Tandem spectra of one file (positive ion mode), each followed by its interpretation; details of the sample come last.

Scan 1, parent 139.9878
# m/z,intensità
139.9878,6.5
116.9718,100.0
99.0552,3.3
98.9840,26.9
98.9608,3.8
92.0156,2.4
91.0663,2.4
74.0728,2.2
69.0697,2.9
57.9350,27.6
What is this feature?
Likely inorganic or metal-containing ion. Retention time: 384 s.

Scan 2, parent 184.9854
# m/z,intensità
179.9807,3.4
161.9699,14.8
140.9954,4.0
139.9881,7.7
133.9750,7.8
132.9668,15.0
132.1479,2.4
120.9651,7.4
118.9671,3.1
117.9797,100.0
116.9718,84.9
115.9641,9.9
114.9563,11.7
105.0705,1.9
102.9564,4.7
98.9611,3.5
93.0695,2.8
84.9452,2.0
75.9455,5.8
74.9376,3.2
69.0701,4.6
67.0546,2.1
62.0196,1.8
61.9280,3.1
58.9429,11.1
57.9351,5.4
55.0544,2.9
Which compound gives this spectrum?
Likely inorganic or metal-containing ion. Retention time: 385 s.

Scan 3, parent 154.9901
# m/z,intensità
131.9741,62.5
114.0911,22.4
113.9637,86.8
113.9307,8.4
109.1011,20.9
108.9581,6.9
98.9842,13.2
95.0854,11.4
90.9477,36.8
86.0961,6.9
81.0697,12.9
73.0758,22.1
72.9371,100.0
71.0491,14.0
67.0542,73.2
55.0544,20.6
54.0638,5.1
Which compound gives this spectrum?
Likely iron adduct ion: FeC4H7N2O+. Retention time: 386 s.

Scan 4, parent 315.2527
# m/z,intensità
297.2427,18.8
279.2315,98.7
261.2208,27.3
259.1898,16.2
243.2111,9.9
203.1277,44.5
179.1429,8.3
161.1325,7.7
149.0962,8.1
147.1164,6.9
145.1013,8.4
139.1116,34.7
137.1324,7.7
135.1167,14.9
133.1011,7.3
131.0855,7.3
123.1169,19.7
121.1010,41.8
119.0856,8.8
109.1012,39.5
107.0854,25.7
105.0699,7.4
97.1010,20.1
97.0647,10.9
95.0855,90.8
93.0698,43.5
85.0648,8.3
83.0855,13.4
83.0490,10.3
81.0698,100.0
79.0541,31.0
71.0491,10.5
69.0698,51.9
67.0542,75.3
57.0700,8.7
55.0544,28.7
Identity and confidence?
Tentatively the lipid FA 18:1;O2 (C18H34O4, [M+H]+). Retention time: 387 s.
Fragment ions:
  m/z 297.2427 C18H33O3+ (loss of H2O)
  m/z 279.2315 C18H31O2+ (loss of 2 H2O)
  m/z 261.2208 C18H29O+ (loss of 3 H2O)
  m/z 259.1898 C14H27O4+ (loss of C4H8)
  m/z 243.2111 C18H27+ (loss of H8O4)
  m/z 203.1277 C10H19O4+
  m/z 161.1325 C12H17+
  m/z 149.0962 C10H13O+
  m/z 147.1164 C11H15+
  m/z 145.1013 C11H13+
  m/z 139.1116 C9H15O+
  m/z 137.1324 C10H17+
  m/z 135.1167 C10H15+
  m/z 133.1011 C10H13+
  m/z 131.0855 C10H11+
  m/z 123.1169 C9H15+
  m/z 121.1010 C9H13+
  m/z 119.0856 C9H11+
  m/z 109.1012 C8H13+
  m/z 107.0854 C8H11+
  m/z 105.0699 C8H9+
  m/z 97.1010 C7H13+
  m/z 97.0647 C6H9O+
  m/z 95.0855 C7H11+
  m/z 93.0698 C7H9+
  m/z 85.0648 C5H9O+
  m/z 83.0855 C6H11+
  m/z 83.0490 C5H7O+
  m/z 81.0698 C6H9+
  m/z 79.0541 C6H7+
  m/z 71.0491 C4H7O+
  m/z 69.0698 C5H9+
  m/z 67.0542 C5H7+
  m/z 57.0700 C4H9+
  m/z 55.0544 C4H7+

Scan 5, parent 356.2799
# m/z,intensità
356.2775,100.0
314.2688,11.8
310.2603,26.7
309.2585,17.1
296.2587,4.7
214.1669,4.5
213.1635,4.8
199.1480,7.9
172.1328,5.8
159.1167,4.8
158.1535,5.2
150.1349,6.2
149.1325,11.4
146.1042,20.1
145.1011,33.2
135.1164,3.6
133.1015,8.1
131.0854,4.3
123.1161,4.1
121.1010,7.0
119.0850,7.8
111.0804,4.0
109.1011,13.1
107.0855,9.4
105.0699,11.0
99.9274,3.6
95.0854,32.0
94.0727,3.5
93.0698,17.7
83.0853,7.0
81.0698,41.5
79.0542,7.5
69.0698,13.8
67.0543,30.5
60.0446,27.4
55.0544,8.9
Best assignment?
The ion is C20H38NO4+. This scan alone may not settle the call. Retention time: 387 s.
Fragment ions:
  m/z 356.2775 C20H38NO4+ precursor
  m/z 314.2688 C18H36NO3+ (loss of C2H2O)
  m/z 296.2587 C18H34NO2+ (loss of C2H4O2)
  m/z 172.1328 C9H18NO2+
  m/z 159.1167 C12H15+
  m/z 158.1535 C9H20NO+
  m/z 149.1325 C11H17+
  m/z 145.1011 C11H13+
  m/z 135.1164 C10H15+
  m/z 133.1015 C10H13+
  m/z 131.0854 C10H11+
  m/z 123.1161 C9H15+
  m/z 121.1010 C9H13+
  m/z 119.0850 C9H11+
  m/z 111.0804 C7H11O+
  m/z 109.1011 C8H13+
  m/z 107.0855 C8H11+
  m/z 105.0699 C8H9+
  m/z 95.0854 C7H11+
  m/z 93.0698 C7H9+
  m/z 83.0853 C6H11+
  m/z 81.0698 C6H9+
  m/z 79.0542 C6H7+
  m/z 69.0698 C5H9+
  m/z 67.0543 C5H7+
  m/z 60.0446 C2H6NO+
  m/z 55.0544 C4H7+

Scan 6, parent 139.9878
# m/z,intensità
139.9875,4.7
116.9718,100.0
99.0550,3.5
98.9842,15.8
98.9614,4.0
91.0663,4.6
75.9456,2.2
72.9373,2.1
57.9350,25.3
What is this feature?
Likely inorganic or metal-containing ion. This scan alone may not settle the call. Retention time: 388 s.

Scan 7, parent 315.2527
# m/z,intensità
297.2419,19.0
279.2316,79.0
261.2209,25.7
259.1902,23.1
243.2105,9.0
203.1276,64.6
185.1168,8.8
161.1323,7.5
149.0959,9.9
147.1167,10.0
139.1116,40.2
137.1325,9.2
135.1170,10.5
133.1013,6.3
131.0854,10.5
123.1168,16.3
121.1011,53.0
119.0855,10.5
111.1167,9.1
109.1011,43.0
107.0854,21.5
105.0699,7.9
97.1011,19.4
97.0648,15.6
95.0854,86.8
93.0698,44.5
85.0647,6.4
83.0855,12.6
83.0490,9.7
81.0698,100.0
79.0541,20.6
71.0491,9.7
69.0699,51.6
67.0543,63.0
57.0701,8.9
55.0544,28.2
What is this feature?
Tentatively the lipid FA 18:1;O2 (C18H34O4, [M+H]+). Retention time: 391 s.
Fragment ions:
  m/z 297.2419 C18H33O3+ (loss of H2O)
  m/z 279.2316 C18H31O2+ (loss of 2 H2O)
  m/z 261.2209 C18H29O+ (loss of 3 H2O)
  m/z 259.1902 C14H27O4+ (loss of C4H8)
  m/z 243.2105 C18H27+ (loss of H8O4)
  m/z 203.1276 C10H19O4+
  m/z 185.1168 C10H17O3+
  m/z 161.1323 C12H17+
  m/z 149.0959 C10H13O+
  m/z 147.1167 C11H15+
  m/z 139.1116 C9H15O+
  m/z 137.1325 C10H17+
  m/z 135.1170 C10H15+
  m/z 133.1013 C10H13+
  m/z 131.0854 C10H11+
  m/z 123.1168 C9H15+
  m/z 121.1011 C9H13+
  m/z 119.0855 C9H11+
  m/z 111.1167 C8H15+
  m/z 109.1011 C8H13+
  m/z 107.0854 C8H11+
  m/z 105.0699 C8H9+
  m/z 97.1011 C7H13+
  m/z 97.0648 C6H9O+
  m/z 95.0854 C7H11+
  m/z 93.0698 C7H9+
  m/z 85.0647 C5H9O+
  m/z 83.0855 C6H11+
  m/z 83.0490 C5H7O+
  m/z 81.0698 C6H9+
  m/z 79.0541 C6H7+
  m/z 71.0491 C4H7O+
  m/z 69.0699 C5H9+
  m/z 67.0543 C5H7+
  m/z 57.0701 C4H9+
  m/z 55.0544 C4H7+

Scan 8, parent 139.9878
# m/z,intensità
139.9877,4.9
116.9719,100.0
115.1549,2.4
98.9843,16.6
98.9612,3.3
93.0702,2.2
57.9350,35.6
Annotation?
Likely inorganic or metal-containing ion. Retention time: 392 s.

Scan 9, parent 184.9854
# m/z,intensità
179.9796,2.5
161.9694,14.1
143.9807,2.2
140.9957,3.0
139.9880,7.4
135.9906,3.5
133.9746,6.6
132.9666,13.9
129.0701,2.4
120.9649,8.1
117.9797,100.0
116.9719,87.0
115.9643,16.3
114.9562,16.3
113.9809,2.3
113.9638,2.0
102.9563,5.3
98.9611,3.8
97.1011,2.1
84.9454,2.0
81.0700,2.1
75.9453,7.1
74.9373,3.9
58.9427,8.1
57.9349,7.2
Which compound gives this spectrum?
Likely inorganic or metal-containing ion. Retention time: 393 s.

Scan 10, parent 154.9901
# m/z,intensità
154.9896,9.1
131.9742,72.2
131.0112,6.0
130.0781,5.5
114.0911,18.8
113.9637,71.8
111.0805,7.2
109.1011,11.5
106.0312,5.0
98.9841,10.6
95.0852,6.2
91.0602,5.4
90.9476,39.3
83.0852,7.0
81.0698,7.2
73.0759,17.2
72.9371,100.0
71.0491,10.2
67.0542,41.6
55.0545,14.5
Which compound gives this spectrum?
Likely iron adduct ion: FeC4H7N2O+. Retention time: 393 s.

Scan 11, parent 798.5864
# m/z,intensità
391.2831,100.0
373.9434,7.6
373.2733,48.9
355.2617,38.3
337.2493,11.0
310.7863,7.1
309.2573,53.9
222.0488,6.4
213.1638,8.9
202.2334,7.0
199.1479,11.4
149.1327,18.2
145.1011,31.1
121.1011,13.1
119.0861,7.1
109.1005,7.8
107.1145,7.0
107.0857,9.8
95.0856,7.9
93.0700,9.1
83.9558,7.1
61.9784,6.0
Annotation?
Likely 12-Ketolithocholic acid, CC(CCC(=O)O)C1CCC2C3CCC4CC(O)CCC4(C)C3CC(=O)C12C or a close isomer (C24H38O4, [2M+NH4]+). Another ion of the same compound would help confirm this. Retention time: 394 s.
Fragment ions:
  m/z 391.2831 C24H39O4+
  m/z 373.2733 C24H37O3+
  m/z 355.2617 C24H35O2+
  m/z 309.2573 C23H33+
  m/z 213.1638 C16H21+
  m/z 199.1479 C15H19+
  m/z 149.1327 C11H17+
  m/z 145.1011 C11H13+
  m/z 121.1011 C9H13+
  m/z 119.0861 C9H11+
  m/z 109.1005 C8H13+
  m/z 107.0857 C8H11+
  m/z 95.0856 C7H11+
  m/z 93.0700 C7H9+

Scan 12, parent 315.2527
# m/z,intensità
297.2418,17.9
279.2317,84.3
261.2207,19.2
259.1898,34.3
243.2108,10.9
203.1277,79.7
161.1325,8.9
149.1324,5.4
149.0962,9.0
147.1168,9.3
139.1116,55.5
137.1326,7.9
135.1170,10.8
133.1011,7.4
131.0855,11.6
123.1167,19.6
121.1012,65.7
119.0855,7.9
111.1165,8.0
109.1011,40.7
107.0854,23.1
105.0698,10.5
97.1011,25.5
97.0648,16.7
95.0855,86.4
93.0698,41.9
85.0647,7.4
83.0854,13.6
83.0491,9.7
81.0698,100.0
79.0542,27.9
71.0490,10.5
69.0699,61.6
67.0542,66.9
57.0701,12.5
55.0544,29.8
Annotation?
Tentatively the lipid FA 18:1;O2 (C18H34O4, [M+H]+). Retention time: 394 s.
Fragment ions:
  m/z 297.2418 C18H33O3+ (loss of H2O)
  m/z 279.2317 C18H31O2+ (loss of 2 H2O)
  m/z 261.2207 C18H29O+ (loss of 3 H2O)
  m/z 259.1898 C14H27O4+ (loss of C4H8)
  m/z 243.2108 C18H27+ (loss of H8O4)
  m/z 203.1277 C10H19O4+
  m/z 161.1325 C12H17+
  m/z 149.1324 C11H17+
  m/z 149.0962 C10H13O+
  m/z 147.1168 C11H15+
  m/z 139.1116 C9H15O+
  m/z 137.1326 C10H17+
  m/z 135.1170 C10H15+
  m/z 133.1011 C10H13+
  m/z 131.0855 C10H11+
  m/z 123.1167 C9H15+
  m/z 121.1012 C9H13+
  m/z 119.0855 C9H11+
  m/z 111.1165 C8H15+
  m/z 109.1011 C8H13+
  m/z 107.0854 C8H11+
  m/z 105.0698 C8H9+
  m/z 97.1011 C7H13+
  m/z 97.0648 C6H9O+
  m/z 95.0855 C7H11+
  m/z 93.0698 C7H9+
  m/z 85.0647 C5H9O+
  m/z 83.0854 C6H11+
  m/z 83.0491 C5H7O+
  m/z 81.0698 C6H9+
  m/z 79.0542 C6H7+
  m/z 71.0490 C4H7O+
  m/z 69.0699 C5H9+
  m/z 67.0542 C5H7+
  m/z 57.0701 C4H9+
  m/z 55.0544 C4H7+

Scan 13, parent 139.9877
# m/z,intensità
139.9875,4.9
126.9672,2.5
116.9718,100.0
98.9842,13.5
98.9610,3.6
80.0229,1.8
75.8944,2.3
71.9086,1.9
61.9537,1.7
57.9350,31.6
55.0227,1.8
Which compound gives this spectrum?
Likely inorganic or metal-containing ion. Retention time: 395 s.

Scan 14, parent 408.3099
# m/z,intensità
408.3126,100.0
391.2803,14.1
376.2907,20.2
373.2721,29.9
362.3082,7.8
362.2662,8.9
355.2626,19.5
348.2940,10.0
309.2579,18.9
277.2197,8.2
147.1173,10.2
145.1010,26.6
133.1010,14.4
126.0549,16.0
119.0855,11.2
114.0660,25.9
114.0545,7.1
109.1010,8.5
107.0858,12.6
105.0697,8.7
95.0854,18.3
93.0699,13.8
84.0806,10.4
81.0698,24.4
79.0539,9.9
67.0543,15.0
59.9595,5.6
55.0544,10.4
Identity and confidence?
Ion formula probably C24H42NO4+. Retention time: 397 s.
Fragment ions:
  m/z 408.3126 C24H42NO4+ precursor
  m/z 373.2721 C24H37O3+ (loss of H2O + NH3)
  m/z 355.2626 C24H35O2+ (loss of 2 H2O + NH3)
  m/z 309.2579 C23H33+ (loss of CH9NO4)
  m/z 147.1173 C11H15+
  m/z 145.1010 C11H13+
  m/z 133.1010 C10H13+
  m/z 119.0855 C9H11+
  m/z 109.1010 C8H13+
  m/z 107.0858 C8H11+
  m/z 105.0697 C8H9+
  m/z 95.0854 C7H11+
  m/z 93.0699 C7H9+
  m/z 81.0698 C6H9+
  m/z 79.0539 C6H7+
  m/z 67.0543 C5H7+
  m/z 55.0544 C4H7+

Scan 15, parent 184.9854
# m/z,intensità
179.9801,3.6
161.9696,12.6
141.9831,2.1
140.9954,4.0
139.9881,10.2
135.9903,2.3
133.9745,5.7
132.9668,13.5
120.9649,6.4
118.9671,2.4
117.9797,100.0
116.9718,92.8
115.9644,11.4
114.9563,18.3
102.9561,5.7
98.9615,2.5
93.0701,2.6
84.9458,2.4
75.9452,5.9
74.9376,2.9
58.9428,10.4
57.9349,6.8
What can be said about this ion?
Likely inorganic or metal-containing ion. Retention time: 397 s.

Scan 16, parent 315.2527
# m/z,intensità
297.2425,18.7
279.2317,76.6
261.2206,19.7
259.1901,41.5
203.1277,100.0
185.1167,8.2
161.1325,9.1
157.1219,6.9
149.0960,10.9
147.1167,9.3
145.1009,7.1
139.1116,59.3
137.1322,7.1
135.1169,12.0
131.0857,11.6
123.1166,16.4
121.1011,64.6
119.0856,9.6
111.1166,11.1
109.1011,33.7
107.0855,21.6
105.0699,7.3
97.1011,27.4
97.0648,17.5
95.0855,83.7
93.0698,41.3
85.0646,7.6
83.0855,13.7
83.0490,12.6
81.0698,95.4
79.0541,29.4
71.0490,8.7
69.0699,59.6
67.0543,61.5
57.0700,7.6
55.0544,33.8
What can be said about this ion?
Tentatively the lipid FA 18:1;O2 (C18H34O4, [M+H]+). Retention time: 397 s.
Fragment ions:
  m/z 297.2425 C18H33O3+ (loss of H2O)
  m/z 279.2317 C18H31O2+ (loss of 2 H2O)
  m/z 261.2206 C18H29O+ (loss of 3 H2O)
  m/z 259.1901 C14H27O4+ (loss of C4H8)
  m/z 203.1277 C10H19O4+
  m/z 185.1167 C10H17O3+
  m/z 161.1325 C12H17+
  m/z 157.1219 C9H17O2+
  m/z 149.0960 C10H13O+
  m/z 147.1167 C11H15+
  m/z 145.1009 C11H13+
  m/z 139.1116 C9H15O+
  m/z 137.1322 C10H17+
  m/z 135.1169 C10H15+
  m/z 131.0857 C10H11+
  m/z 123.1166 C9H15+
  m/z 121.1011 C9H13+
  m/z 119.0856 C9H11+
  m/z 111.1166 C8H15+
  m/z 109.1011 C8H13+
  m/z 107.0855 C8H11+
  m/z 105.0699 C8H9+
  m/z 97.1011 C7H13+
  m/z 97.0648 C6H9O+
  m/z 95.0855 C7H11+
  m/z 93.0698 C7H9+
  m/z 85.0646 C5H9O+
  m/z 83.0855 C6H11+
  m/z 83.0490 C5H7O+
  m/z 81.0698 C6H9+
  m/z 79.0541 C6H7+
  m/z 71.0490 C4H7O+
  m/z 69.0699 C5H9+
  m/z 67.0543 C5H7+
  m/z 57.0700 C4H9+
  m/z 55.0544 C4H7+

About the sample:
Sample origin: Mus musculus
Instrument: Q Exactive
Genotype: heterozygous Baat knockout
Extract: 70% methanol
Material: feces
Dataset: BAAT knockout mouse metabolome
